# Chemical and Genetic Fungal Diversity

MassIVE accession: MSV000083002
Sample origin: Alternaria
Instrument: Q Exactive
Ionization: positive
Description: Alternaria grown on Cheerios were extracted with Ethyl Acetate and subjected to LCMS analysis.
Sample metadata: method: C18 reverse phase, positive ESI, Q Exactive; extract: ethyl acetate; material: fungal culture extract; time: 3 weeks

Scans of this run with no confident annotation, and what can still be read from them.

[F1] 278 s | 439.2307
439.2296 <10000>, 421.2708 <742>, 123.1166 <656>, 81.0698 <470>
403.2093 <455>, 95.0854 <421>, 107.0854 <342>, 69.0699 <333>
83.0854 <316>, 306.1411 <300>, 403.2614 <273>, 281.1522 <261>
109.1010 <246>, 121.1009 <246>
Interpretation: Best ion formula, uncertain: C21H36NaO8+. This ion alone may not settle the call.
Fragment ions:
439.2296: C21H36NaO8+ precursor
281.1522: C19H21O2+
123.1166: C9H15+
121.1009: C9H13+
109.1010: C8H13+
107.0854: C8H11+
95.0854: C7H11+
83.0854: C6H11+
81.0698: C6H9+
69.0699: C5H9+

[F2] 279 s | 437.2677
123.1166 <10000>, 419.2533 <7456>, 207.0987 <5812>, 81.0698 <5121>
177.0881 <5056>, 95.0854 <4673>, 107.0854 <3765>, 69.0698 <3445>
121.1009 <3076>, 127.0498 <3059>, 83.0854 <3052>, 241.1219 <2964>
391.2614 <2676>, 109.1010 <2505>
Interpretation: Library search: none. No formula scored well. Neutral losses: CH2O2 to 391.2614. By mass alone: 127.0498 C5H7N2O2+, 123.1166 C9H15+, 121.1009 C9H13+, 109.1010 C8H13+, 107.0854 C8H11+, 95.0854 C7H11+, 83.0854 C6H11+, 81.0698 C6H9+, 69.0698 C5H9+.

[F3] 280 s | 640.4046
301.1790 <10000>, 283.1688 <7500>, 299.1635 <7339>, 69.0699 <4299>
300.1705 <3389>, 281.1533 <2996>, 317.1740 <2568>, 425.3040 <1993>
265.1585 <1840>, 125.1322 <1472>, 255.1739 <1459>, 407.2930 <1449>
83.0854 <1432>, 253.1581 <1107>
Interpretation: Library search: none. No formula scored well. By mass alone: 125.1322 C9H17+, 83.0854 C6H11+, 69.0699 C5H9+.

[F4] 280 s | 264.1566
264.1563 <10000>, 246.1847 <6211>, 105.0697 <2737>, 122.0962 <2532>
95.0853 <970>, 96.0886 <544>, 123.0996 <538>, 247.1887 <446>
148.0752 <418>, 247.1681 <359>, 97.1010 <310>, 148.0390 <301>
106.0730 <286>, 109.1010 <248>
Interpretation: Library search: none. No formula scored well. By mass alone: 122.0962 C8H12N+, 95.0853 C7H11+.

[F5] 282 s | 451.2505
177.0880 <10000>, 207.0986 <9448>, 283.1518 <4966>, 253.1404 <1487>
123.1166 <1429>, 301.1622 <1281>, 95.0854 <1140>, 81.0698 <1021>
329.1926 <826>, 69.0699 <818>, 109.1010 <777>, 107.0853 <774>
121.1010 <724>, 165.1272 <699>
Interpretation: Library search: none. No formula scored well. By mass alone: 165.1272 C11H17O+, 123.1166 C9H15+, 121.1010 C9H13+, 109.1010 C8H13+, 107.0853 C8H11+, 95.0854 C7H11+, 81.0698 C6H9+, 69.0699 C5H9+.

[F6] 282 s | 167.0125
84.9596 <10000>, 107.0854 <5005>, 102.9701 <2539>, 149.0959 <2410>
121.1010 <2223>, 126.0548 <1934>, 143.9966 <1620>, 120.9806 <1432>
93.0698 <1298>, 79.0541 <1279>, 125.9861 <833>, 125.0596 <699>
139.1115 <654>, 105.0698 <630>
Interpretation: Reads as inorganic or metal-containing ion. A better scan would help confirm this.

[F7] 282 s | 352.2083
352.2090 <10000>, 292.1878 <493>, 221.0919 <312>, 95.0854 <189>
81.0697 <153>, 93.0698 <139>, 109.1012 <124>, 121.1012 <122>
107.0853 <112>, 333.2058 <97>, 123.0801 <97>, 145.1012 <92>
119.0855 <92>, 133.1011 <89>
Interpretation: Likely formula C17H31NO5 ([M+Na]+, ion C17H31NNaO5+). This ion alone may not settle the call.
Fragment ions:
352.2090: C17H31NNaO5+ precursor
292.1878: C15H27NNaO3+ loss of C2H4O2
145.1012: C11H13+
133.1011: C10H13+
123.0801: C8H11O+
121.1012: C9H13+
119.0855: C9H11+
109.1012: C8H13+
107.0853: C8H11+
95.0854: C7H11+
93.0698: C7H9+
81.0697: C6H9+

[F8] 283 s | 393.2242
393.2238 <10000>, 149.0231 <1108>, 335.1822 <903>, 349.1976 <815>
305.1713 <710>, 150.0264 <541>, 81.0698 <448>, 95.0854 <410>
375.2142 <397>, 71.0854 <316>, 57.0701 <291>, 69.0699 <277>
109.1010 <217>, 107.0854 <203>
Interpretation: Best ion formula, uncertain: C20H34NaO6+.
Fragment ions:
393.2238: C20H34NaO6+ precursor
375.2142: C20H32NaO5+ loss of H2O
349.1976: C18H30NaO5+ loss of C2H4O
335.1822: C17H28NaO5+ loss of C3H6O
305.1713: C16H26NaO4+ loss of C4H8O2
149.0231: C8H5O3+
109.1010: C8H13+
107.0854: C8H11+
95.0854: C7H11+
81.0698: C6H9+
71.0854: C5H11+
69.0699: C5H9+
57.0701: C4H9+

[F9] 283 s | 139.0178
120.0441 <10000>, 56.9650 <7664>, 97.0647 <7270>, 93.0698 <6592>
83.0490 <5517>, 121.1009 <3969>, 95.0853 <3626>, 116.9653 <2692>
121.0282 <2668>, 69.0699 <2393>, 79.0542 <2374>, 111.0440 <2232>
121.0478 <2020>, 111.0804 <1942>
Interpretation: Reads as calcium adduct ion (CaC4H7N2O+). A better scan would help confirm this.

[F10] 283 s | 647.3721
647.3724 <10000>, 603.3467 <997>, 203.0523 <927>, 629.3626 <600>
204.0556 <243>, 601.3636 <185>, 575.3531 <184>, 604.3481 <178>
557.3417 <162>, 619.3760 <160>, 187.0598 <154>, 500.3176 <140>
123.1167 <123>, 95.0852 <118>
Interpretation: Likely formula C30H52N6O8 ([M+Na]+, ion C30H52N6NaO8+). Likely class: Carboxylic acids and derivatives.
Fragment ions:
647.3724: C30H52N6NaO8+ precursor
629.3626: C30H50N6NaO7+ loss of H2O
619.3760: C29H52N6NaO7+ loss of CO
603.3467: C28H48N6NaO7+ loss of C2H4O
500.3176: C24H47NNaO8+
187.0598: C8H11O5+
123.1167: C9H15+
95.0852: C7H11+

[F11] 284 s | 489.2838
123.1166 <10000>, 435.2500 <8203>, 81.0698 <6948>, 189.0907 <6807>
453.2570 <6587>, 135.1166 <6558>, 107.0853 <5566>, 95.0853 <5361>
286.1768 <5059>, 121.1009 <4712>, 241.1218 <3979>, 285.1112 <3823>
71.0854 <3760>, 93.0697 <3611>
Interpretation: Best ion formula, uncertain: C28H41O7+.
Fragment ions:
285.1112: C17H17O4+
241.1218: C16H17O2+
189.0907: C12H13O2+
135.1166: C10H15+
123.1166: C9H15+
121.1009: C9H13+
107.0853: C8H11+
95.0853: C7H11+
93.0697: C7H9+
81.0698: C6H9+
71.0854: C5H11+

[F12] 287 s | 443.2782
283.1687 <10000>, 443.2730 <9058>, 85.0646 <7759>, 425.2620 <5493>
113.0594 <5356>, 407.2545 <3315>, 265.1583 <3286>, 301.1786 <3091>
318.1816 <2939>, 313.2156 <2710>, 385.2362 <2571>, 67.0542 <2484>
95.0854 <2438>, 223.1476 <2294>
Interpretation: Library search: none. No formula scored well. By mass alone: 113.0594 C6H9O2+, 95.0854 C7H11+, 85.0646 C5H9O+, 67.0542 C5H7+.

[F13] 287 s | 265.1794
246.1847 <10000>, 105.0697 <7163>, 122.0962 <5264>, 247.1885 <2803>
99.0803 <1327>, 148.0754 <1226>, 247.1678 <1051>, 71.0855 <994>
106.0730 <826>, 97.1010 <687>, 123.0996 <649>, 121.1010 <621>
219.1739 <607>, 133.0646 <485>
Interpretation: Composition C16H25O3+; not identified further. Much of the strong signal is not assigned to this ion.

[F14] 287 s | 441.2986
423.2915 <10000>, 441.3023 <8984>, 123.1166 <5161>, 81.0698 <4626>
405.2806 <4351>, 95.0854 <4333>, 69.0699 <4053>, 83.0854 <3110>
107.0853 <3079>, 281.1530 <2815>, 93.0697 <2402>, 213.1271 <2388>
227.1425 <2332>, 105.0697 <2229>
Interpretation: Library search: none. No formula scored well. By mass alone: 123.1166 C9H15+, 107.0853 C8H11+, 105.0697 C8H9+, 95.0854 C7H11+, 93.0697 C7H9+, 83.0854 C6H11+, 81.0698 C6H9+, 69.0699 C5H9+.

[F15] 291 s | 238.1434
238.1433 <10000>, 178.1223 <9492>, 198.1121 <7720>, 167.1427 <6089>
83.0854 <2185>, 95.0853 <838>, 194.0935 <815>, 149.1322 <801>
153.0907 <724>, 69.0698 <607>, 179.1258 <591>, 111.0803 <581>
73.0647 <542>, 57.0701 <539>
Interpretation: Best ion formula, uncertain: C13H20NO3+.
Fragment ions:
238.1433: C13H20NO3+ precursor
198.1121: C10H16NO3+ loss of C3H4
178.1223: C11H16NO+ loss of C2H4O2
167.1427: C11H19O+ loss of C2HNO2
153.0907: C9H13O2+ loss of C4H7NO
149.1322: C11H17+ loss of C2H3NO3
111.0803: C7H11O+
95.0853: C7H11+
83.0854: C6H11+
73.0647: C4H9O+
69.0698: C5H9+
57.0701: C4H9+

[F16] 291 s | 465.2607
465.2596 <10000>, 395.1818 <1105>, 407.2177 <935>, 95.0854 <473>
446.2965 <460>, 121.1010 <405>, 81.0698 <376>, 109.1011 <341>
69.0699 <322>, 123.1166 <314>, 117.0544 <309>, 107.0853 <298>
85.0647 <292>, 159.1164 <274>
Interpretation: Best ion formula, uncertain: C27H38NaO5+. This ion alone may not settle the call.
Fragment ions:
465.2596: C27H38NaO5+ precursor
407.2177: C24H32NaO4+ loss of C3H6O
395.1818: C22H28NaO5+ loss of C5H10
159.1164: C12H15+
123.1166: C9H15+
121.1010: C9H13+
117.0544: C5H9O3+
109.1011: C8H13+
107.0853: C8H11+
95.0854: C7H11+
85.0647: C5H9O+
81.0698: C6H9+
69.0699: C5H9+

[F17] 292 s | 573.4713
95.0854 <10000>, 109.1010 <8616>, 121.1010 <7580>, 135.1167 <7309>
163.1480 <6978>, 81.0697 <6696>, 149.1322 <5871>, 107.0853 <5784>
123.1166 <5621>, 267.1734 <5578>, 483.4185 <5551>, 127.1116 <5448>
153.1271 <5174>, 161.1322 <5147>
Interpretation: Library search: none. Ranked ion formulas (unconfirmed): C33H65O7+ 0.78. Top candidate: [M+H]+ of C33H64O7. Assuming C33H65O7+: fragment formulas: 483.4185 C33H55O2+, 267.1734 C19H23O+, 163.1480 C12H19+, 161.1322 C12H17+, 153.1271 C10H17O+, 149.1322 C11H17+, 135.1167 C10H15+, 127.1116 C8H15O+, 123.1166 C9H15+, 121.1010 C9H13+, 109.1010 C8H13+, 107.0853 C8H11+, 95.0854 C7H11+, 81.0697 C6H9+.

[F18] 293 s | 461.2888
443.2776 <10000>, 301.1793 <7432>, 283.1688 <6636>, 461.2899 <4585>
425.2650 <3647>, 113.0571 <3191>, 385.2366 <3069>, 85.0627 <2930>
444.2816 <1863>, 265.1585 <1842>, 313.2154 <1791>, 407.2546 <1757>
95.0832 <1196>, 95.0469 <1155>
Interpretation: Composition C27H41O6+; not identified further. A better scan would help confirm this.
Fragment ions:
461.2899: C27H41O6+ precursor
443.2776: C27H39O5+ loss of H2O
385.2366: C24H33O4+ loss of C3H8O2
313.2154: C21H29O2+
301.1793: C19H25O3+
283.1688: C19H23O2+

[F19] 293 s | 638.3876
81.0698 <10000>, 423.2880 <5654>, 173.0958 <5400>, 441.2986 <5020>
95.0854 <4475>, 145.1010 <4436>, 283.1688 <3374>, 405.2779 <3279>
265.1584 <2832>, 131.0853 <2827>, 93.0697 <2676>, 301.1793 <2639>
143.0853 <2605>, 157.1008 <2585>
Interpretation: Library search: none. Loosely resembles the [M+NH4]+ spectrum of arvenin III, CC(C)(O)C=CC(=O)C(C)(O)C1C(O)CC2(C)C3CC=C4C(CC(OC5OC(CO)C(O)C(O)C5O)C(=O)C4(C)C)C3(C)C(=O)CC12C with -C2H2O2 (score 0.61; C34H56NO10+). No formula scored well. By mass alone: 157.1008 C12H13+, 145.1010 C11H13+, 143.0853 C11H11+, 131.0853 C10H11+, 95.0854 C7H11+, 93.0697 C7H9+, 81.0698 C6H9+.

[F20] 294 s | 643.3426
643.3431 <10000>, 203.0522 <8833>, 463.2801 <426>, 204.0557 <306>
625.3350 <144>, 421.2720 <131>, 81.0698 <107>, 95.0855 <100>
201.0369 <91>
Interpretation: Best ion formula, uncertain: C34H52NaO10+. This ion alone may not settle the call.
Fragment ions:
643.3431: C34H52NaO10+ precursor
463.2801: C28H40NaO4+
203.0522: C6H12NaO6+

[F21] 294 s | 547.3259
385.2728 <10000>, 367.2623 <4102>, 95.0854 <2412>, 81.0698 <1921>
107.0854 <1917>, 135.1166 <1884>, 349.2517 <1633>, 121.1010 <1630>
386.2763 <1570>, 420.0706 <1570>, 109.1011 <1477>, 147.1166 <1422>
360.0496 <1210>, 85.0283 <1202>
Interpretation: Likely formula C31H46O8 ([M+H]+, ion C31H47O8+).
Fragment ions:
385.2728: C25H37O3+
367.2623: C25H35O2+
349.2517: C25H33O+
147.1166: C11H15+
135.1166: C10H15+
121.1010: C9H13+
109.1011: C8H13+
107.0854: C8H11+
95.0854: C7H11+
85.0283: C4H5O2+
81.0698: C6H9+

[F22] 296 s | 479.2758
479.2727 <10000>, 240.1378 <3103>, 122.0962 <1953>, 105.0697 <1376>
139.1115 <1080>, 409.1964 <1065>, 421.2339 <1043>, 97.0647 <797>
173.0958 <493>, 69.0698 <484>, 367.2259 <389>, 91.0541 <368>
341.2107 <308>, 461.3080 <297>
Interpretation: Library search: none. No formula scored well. By mass alone: 139.1115 C9H15O+, 122.0962 C8H12N+, 105.0697 C8H9+, 97.0647 C6H9O+, 91.0541 C7H7+, 69.0698 C5H9+.

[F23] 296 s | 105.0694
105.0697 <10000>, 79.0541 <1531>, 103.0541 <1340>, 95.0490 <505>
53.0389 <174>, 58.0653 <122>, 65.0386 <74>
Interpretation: Composition C8H9+; not identified further. Possibly formed in the source.

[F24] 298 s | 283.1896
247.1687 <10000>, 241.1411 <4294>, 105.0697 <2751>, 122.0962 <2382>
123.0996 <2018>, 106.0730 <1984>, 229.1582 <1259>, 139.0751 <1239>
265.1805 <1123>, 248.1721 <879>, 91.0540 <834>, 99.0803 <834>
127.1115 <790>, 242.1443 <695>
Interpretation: Best ion formula, uncertain: C16H27O4+.
Fragment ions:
247.1687: C16H23O2+ loss of 2 H2O
229.1582: C16H21O+ loss of 3 H2O
139.0751: C8H11O2+
127.1115: C8H15O+
105.0697: C8H9+
99.0803: C6H11O+
91.0540: C7H7+

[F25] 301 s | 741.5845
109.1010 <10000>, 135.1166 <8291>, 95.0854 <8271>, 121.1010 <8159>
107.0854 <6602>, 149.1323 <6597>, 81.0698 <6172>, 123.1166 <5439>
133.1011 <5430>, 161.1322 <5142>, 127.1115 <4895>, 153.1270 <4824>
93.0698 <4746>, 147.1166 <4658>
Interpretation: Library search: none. Ranked ion formulas (unconfirmed): C43H81O9+ 0.55. Top candidate: [M+H]+ of C43H80O9. Assuming C43H81O9+: peaks explained: 161.1322 C12H17+, 153.1270 C10H17O+, 149.1323 C11H17+, 147.1166 C11H15+, 135.1166 C10H15+, 133.1011 C10H13+, 127.1115 C8H15O+, 123.1166 C9H15+, 121.1010 C9H13+, 109.1010 C8H13+, 107.0854 C8H11+, 95.0854 C7H11+, 93.0698 C7H9+, 81.0698 C6H9+.

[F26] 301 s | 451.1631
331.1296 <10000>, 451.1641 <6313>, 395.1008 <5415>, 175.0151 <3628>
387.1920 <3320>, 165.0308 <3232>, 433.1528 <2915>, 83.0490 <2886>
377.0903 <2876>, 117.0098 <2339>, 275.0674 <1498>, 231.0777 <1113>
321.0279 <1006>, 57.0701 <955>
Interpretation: Best ion formula, uncertain: C19H33O8P2+.
Fragment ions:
451.1641: C19H33O8P2+ precursor
433.1528: C19H31O7P2+ loss of H2O
395.1008: C15H25O8P2+ loss of C4H8
377.0903: C15H23O7P2+ loss of C4H10O
321.0279: C11H15O7P2+
231.0777: C10H16O4P+
175.0151: C6H8O4P+
165.0308: C5H10O4P+
83.0490: C5H7O+
57.0701: C4H9+

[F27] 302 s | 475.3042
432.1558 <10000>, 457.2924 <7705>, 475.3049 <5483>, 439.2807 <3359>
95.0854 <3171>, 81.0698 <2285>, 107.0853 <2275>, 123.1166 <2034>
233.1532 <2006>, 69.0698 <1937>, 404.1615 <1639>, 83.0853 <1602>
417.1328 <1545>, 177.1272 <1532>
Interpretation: Composition C28H43O6+; not identified further.
Fragment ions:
475.3049: C28H43O6+ precursor
233.1532: C15H21O2+
177.1272: C12H17O+
123.1166: C9H15+
107.0853: C8H11+
95.0854: C7H11+
83.0853: C6H11+
81.0698: C6H9+
69.0698: C5H9+

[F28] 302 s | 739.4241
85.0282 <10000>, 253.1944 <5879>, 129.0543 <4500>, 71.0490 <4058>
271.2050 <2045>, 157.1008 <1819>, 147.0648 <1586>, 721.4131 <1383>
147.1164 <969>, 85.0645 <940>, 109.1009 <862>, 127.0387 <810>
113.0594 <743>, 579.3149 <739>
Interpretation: [M+H]+ of C39H62O13; a weak lead is CC1OC(OC2C(OC3CCC4(C)C(=CCC5C4CCC4(C)C5CC5OC6(CCC(CO)CO6)C(C)C54)C3)OC(CO)C(O)C2O)C(O)C(O)C1O or something close to it. Likely class: Steroids and steroid derivatives.
Fragment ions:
721.4131: C39H61O12+ loss of H2O
579.3149: C31H47O10+
271.2050: C19H27O+
253.1944: C19H25+
157.1008: C12H13+
147.1164: C11H15+
147.0648: C6H11O4+
129.0543: C6H9O3+
127.0387: C6H7O3+
113.0594: C6H9O2+
109.1009: C8H13+
85.0645: C5H9O+
85.0282: C4H5O2+
71.0490: C4H7O+

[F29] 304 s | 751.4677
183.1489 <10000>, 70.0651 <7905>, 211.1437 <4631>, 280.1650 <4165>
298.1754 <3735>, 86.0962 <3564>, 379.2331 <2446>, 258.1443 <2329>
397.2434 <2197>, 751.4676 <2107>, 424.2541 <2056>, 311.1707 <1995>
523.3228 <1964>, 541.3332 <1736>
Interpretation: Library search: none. No formula scored well. By mass alone: 86.0962 C5H12N+, 70.0651 C4H8N+. Often a marker: 86.0962 (leucine or isoleucine immonium), 70.0651 (proline immonium); isomers are possible.
